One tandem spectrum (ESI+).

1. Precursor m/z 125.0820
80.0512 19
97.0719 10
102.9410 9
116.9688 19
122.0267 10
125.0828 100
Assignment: Likely inorganic or metal-containing ion. A better scan would help confirm this. Observed at 677 s.

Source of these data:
Organism or sample type: Mus musculus
Acquired on: maXis
Study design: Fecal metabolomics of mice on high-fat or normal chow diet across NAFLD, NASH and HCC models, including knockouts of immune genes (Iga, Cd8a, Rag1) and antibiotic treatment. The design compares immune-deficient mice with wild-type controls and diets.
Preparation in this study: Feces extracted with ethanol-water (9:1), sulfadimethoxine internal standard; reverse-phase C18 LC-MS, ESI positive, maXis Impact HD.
Sample: time: 6 months; strain: C57Bl/6; method: reverse phase C18, ESI positive, maXis Impact HD; material: feces; genotype: Cd8a knockout; health: obese, CD8KO; antibiotics: none; treatment: normal chow diet; extract: ethanol-water (9:1)
Project: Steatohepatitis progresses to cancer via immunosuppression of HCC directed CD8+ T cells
